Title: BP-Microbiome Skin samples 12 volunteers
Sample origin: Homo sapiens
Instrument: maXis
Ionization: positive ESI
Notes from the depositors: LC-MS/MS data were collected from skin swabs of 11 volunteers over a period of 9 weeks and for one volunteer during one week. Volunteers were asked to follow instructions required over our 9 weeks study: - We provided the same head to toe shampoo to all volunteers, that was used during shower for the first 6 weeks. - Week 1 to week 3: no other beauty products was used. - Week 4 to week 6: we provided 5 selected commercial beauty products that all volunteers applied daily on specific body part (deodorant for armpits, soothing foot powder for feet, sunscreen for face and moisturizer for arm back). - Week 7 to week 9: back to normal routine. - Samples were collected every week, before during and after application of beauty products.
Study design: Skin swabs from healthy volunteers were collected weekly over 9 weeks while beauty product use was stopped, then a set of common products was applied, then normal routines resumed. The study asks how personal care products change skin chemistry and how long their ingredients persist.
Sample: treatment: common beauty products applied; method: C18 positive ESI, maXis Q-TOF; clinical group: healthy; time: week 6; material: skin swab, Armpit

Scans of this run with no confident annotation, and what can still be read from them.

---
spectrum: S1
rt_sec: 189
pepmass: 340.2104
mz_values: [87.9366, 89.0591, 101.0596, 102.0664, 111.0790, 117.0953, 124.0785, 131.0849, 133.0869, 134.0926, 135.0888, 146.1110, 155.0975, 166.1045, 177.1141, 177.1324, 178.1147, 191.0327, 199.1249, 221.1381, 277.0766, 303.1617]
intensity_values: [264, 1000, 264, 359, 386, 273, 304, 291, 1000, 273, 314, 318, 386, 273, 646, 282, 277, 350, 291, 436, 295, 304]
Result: Candidate ion formulas, none certain: C18H30NO5+ (score 0.23, explains 51%). Low-mass fragments fit 89.0591 C4H9O2+. Possible markers: 89.0591 (polyethylene glycol unit).

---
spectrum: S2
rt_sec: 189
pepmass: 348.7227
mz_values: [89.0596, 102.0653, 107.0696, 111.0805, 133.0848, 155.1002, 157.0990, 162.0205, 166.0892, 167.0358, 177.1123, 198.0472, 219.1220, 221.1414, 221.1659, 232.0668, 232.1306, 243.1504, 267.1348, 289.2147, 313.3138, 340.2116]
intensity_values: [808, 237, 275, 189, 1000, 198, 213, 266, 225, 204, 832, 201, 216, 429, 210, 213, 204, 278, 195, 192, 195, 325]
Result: Low-mass fragments fit 107.0696 C4H11O3+, 89.0596 C4H9O2+. Possible markers: 89.0596 (polyethylene glycol unit).

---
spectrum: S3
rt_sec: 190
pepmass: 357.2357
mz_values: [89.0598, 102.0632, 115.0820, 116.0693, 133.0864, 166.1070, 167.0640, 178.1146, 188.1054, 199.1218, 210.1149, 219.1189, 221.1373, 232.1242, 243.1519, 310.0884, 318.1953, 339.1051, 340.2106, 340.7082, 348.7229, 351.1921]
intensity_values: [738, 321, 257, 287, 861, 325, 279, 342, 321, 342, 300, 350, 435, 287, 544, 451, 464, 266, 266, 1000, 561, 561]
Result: Losses from the precursor: NH3 to 340.2106. Low-mass fragments fit 116.0693 C5H10NO2+, 89.0598 C4H9O2+. Possible markers: 89.0598 (polyethylene glycol unit).

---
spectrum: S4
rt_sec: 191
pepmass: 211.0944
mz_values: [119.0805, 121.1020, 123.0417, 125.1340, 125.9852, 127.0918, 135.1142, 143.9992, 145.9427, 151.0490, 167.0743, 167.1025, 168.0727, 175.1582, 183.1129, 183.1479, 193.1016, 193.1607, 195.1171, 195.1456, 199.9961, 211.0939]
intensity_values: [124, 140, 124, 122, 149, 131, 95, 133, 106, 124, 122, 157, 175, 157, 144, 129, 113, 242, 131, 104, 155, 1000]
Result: Low-mass fragments fit 119.0805 C4H11N2O2+.

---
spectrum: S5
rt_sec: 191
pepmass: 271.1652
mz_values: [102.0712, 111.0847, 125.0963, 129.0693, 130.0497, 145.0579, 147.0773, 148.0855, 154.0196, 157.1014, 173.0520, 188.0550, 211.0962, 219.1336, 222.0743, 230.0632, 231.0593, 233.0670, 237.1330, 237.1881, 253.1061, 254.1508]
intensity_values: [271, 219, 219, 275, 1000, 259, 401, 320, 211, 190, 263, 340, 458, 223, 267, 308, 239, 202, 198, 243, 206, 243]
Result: Low-mass fragments fit 130.0497 C5H8NO3+.

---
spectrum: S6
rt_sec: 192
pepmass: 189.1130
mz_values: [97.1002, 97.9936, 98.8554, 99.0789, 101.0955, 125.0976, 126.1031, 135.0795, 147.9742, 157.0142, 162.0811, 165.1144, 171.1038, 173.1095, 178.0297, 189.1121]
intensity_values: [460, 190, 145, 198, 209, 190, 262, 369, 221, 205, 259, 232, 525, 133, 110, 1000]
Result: Likely formula C9H16O4 ([M+H]+, ion C9H17O4+).

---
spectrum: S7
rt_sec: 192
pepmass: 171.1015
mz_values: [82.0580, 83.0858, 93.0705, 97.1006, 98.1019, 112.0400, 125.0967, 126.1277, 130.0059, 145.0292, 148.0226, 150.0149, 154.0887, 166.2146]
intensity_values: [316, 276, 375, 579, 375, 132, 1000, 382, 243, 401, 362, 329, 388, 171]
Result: Likely formula C9H14O3 ([M+H]+, ion C9H15O3+). Some main peaks are unassigned, so the spectrum may be mixed.

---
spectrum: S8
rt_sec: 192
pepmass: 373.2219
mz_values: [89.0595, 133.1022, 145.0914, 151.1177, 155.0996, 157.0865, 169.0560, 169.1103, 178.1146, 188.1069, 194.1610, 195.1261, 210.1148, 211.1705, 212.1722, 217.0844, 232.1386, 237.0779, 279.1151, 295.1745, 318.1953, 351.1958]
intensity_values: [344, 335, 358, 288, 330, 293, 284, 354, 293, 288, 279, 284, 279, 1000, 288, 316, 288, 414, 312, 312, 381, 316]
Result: Composition C19H33O7+; not identified further. A better scan would help confirm this. Some main peaks are unassigned, so the spectrum may be mixed.

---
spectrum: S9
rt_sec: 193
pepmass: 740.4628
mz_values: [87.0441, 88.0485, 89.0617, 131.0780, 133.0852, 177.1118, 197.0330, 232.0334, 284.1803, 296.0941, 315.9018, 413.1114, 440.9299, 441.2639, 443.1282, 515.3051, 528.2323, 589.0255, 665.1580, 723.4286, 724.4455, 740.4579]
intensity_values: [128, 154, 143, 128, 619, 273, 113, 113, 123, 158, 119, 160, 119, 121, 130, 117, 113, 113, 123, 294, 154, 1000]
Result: Ion formula probably C32H70NO17+. A better scan would help confirm this.

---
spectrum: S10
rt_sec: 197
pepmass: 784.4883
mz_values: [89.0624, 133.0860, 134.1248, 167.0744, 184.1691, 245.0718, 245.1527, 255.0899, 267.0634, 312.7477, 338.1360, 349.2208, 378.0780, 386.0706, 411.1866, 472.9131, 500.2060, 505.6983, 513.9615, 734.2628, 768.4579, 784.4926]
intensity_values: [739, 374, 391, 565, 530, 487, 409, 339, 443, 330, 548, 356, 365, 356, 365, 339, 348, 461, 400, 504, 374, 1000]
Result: Ion formula probably C34H74NO18+. A better scan would help confirm this.

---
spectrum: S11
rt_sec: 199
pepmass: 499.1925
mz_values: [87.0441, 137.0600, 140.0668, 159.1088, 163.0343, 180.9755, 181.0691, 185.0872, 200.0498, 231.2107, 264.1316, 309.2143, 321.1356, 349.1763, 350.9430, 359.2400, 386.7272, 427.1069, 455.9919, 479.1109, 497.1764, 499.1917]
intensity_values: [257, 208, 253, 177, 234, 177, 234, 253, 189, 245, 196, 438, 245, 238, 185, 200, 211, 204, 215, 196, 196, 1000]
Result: Composition C25H32NaO9+; not identified further. Another ion of the same compound would help confirm this.

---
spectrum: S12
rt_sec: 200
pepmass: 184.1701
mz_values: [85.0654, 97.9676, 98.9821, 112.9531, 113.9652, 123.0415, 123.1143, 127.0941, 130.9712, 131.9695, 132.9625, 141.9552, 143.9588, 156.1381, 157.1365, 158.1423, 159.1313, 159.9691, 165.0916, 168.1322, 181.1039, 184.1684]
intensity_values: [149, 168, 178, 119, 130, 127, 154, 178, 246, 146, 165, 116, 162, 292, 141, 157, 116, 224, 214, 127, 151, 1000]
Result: Ion formula probably C11H22NO+. Some main peaks are unassigned, so the spectrum may be mixed.

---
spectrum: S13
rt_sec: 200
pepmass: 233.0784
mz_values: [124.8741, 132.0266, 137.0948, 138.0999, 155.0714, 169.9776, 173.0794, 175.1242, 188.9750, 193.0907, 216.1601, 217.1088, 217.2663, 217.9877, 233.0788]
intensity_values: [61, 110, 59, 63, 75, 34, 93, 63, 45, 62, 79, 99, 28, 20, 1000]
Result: Ion formula probably C11H14NaO4+. Another ion of the same compound would help confirm this.

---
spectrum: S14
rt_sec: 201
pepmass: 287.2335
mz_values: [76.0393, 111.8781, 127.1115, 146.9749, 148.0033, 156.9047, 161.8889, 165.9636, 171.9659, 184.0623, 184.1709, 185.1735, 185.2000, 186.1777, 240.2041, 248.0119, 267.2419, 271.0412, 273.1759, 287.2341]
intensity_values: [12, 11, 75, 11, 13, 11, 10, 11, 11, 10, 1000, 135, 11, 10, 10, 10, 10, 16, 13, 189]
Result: [M+H]+ of C15H30N2O3, probably carboxymethyl-dimethyl-[3-(octanoylamino)propyl]azanium, CCCCCCCC(=O)NCCC[N+](C)(C)CC(=O)[O-]. A better scan would help confirm this. (p = 0.72).
Assigned peaks: 287.2341 C15H31N2O3+ (precursor) | 184.1709 C11H22NO+ (*CCCNC(=O)CCCCCCC) | 127.1115 C8H15O+ (*C(=O)CCCCCCC)
Chance of each structure for C15H30N2O3 [M+H]+: carboxymethyl-dimethyl-[3-(octanoylamino)propyl]azanium, CCCCCCCC(=O)NCCC[N+](C)(C)CC(=O)[O-]: 72% | none of these: 28%

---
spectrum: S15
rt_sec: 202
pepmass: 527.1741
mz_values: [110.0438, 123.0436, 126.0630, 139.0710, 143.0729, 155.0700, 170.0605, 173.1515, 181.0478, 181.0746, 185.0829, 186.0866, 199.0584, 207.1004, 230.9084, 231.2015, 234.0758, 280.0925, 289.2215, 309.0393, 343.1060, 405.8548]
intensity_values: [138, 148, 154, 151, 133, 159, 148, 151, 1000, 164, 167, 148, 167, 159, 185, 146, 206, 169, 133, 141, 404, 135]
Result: Composition C24H31O13+; not identified further. A better scan would help confirm this. Some main peaks are unassigned, so the spectrum may be mixed.
